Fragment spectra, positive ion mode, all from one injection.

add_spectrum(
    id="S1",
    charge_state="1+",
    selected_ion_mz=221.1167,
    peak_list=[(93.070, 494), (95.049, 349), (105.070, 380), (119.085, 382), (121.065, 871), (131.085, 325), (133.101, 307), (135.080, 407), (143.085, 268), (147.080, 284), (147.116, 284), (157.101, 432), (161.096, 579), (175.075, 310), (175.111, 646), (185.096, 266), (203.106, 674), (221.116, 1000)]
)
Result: Ion C13H17O3+, likely [M+H]+ of C13H16O3; structure open. Estimated probability 0.72. Eluted at 1.7 min.
Peak assignments: 93.070 C7H9+; 95.049 C6H7O+; 105.070 C8H9+; 119.085 C9H11+; 121.065 C8H9O+; 131.085 C10H11+ (C3H6O3 lost); 133.101 C10H13+ (C3H4O3 lost); 135.080 C9H11O+ (C4H6O2 lost); 143.085 C11H11+ (C2H6O3 lost); 147.080 C10H11O+ (C3H6O2 lost); 147.116 C11H15+ (C2H2O3 lost); 157.101 C12H13+ (CH2O2 + H2O lost); 161.096 C11H13O+ (C2H4O2 lost); 175.075 C11H11O2+ (C2H6O lost); 175.111 C12H15O+ (CH2O2 lost); 185.096 C13H13O+ (2 H2O lost); 203.106 C13H15O2+ (H2O lost); 221.116 C13H17O3+ precursor

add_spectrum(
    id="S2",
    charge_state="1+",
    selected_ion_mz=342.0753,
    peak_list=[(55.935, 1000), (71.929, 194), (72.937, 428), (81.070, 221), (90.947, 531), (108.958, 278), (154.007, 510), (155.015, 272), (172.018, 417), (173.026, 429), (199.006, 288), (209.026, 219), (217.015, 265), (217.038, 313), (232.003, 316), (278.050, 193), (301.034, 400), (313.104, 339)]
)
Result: By mass alone: 81.070 C6H9+. Eluted at 1.7 min.

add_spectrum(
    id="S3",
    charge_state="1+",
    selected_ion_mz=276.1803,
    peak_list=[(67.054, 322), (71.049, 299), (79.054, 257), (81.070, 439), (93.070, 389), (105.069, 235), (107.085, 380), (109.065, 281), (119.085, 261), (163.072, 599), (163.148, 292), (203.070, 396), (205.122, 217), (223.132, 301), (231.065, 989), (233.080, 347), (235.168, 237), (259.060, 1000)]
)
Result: By mass alone: 81.070 C6H9+, 71.049 C4H7O+, 67.054 C5H7+. Eluted at 1.8 min.

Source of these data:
Source: Alternaria
Instrument: Q Exactive
Preparation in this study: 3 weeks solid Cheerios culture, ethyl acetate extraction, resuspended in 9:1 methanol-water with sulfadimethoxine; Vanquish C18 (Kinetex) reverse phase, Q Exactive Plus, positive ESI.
Sample: time: 3 weeks; extract: ethyl acetate; material: fungal culture extract; method: C18 reverse phase, positive ESI, Q Exactive
Dataset: Chemical and Genetic Fungal Diversity
Accession: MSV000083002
